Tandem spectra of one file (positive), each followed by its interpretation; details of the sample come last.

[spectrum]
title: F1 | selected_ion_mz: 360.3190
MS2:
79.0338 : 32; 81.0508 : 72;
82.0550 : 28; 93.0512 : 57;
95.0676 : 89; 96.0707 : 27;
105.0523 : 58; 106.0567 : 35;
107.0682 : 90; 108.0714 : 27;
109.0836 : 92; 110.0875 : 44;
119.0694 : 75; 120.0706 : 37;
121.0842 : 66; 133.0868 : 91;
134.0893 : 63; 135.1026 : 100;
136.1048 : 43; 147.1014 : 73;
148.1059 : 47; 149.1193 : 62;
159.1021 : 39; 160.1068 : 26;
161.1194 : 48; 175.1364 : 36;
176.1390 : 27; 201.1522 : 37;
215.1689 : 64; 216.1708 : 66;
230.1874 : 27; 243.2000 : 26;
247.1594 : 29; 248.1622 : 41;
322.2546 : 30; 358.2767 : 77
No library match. Formula: undetermined. Small ions: 159.1021 C8H15O3+, 133.0868 C6H13O3+, 119.0694 C5H11O3+. Elutes at 5.9 min.

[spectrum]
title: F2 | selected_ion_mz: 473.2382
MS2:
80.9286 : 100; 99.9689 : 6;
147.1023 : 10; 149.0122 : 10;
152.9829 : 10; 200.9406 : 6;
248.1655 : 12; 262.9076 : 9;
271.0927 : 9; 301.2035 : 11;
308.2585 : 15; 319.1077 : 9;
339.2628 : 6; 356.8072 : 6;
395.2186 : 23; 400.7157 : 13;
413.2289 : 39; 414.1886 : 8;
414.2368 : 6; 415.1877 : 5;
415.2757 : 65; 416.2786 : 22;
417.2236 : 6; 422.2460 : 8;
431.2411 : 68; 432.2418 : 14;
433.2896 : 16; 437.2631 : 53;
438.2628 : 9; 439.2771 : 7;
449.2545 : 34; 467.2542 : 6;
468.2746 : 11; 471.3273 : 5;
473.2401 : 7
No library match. Formula: undetermined. Neutral losses: HCl to 437.2631. Small ions: 147.1023 C7H15O3+. Elutes at 5.9 min.

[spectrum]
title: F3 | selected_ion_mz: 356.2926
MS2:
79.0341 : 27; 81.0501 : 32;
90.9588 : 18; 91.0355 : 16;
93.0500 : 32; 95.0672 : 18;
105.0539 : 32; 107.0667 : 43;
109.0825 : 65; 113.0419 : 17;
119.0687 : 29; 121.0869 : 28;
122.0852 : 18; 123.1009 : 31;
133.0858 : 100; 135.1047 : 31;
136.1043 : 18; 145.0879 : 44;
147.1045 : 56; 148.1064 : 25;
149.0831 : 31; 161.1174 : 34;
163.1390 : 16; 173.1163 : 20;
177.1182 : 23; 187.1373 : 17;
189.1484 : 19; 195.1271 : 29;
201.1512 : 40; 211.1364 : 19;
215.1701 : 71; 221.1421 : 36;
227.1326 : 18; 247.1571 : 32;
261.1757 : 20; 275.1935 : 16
Ion formula probably C24H38NO+. A better scan would help confirm this. Some main peaks are unassigned, so the spectrum may be mixed. Elutes at 6.0 min.

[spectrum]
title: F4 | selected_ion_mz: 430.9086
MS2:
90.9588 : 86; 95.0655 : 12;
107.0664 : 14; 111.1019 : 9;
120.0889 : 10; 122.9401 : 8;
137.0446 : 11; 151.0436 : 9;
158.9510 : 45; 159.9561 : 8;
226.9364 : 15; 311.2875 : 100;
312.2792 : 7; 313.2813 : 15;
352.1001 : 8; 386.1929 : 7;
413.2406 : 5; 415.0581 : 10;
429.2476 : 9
Reads as inorganic or metal-containing ion. A better scan would help confirm this. Elutes at 6.3 min.

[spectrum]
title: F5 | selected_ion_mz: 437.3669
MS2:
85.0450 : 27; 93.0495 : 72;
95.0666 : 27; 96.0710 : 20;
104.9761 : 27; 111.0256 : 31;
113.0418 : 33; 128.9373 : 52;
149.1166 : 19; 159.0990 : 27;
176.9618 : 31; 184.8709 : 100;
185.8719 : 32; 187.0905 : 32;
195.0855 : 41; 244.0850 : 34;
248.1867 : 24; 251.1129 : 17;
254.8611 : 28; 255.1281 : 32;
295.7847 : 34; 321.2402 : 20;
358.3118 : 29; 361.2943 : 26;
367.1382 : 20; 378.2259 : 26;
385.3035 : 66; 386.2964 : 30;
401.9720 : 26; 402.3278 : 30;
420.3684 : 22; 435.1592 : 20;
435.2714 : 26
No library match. Formula: undetermined. Neutral losses: H2O + NH3 to 402.3278. Small ions: 149.1166 C7H17O3+. Elutes at 6.4 min.

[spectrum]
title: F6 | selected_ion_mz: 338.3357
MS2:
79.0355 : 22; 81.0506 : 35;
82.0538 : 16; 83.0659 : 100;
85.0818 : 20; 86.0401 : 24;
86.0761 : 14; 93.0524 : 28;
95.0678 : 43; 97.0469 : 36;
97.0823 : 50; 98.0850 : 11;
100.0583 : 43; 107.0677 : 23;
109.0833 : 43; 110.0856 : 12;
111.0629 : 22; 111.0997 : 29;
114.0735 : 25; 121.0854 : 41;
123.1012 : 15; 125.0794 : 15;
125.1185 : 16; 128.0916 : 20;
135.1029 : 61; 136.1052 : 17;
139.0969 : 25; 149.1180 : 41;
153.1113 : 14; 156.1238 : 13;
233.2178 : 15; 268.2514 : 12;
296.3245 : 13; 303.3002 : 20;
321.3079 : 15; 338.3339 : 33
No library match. Formula: undetermined. Neutral losses: NH3 to 321.3079, C2H2O to 296.3245. Small ions: 121.0854 C5H13O3+. Elutes at 6.5 min.

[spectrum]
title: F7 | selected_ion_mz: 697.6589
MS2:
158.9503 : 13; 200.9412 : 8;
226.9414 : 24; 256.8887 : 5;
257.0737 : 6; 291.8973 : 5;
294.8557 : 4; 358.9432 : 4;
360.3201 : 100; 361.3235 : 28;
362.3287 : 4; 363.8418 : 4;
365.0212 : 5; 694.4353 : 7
Ion formula C44H86N2NaO2+; adduct and structure open. A better scan would help confirm this. Elutes at 6.5 min.

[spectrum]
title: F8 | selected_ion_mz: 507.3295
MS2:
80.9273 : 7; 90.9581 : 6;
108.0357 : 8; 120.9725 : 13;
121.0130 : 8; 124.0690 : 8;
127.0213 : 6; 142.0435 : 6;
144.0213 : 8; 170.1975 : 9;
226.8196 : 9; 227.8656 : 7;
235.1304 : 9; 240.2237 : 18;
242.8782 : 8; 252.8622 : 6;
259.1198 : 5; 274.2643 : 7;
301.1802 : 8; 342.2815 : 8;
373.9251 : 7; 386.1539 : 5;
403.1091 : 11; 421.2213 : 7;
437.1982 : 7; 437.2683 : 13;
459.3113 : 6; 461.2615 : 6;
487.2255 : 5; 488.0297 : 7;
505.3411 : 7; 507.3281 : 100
Ion formula probably C29H47O7+. A better scan would help confirm this. Elutes at 6.6 min.

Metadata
Mass spectrometer: maXis
Medium: reinforced clostridial medium with bile salts
Strain: Lactobacillus gasseri EX336960VC01
Method: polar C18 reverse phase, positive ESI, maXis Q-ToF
Extract: methanol
Run type: medium control
Time: 72 h anaerobic incubation
Project: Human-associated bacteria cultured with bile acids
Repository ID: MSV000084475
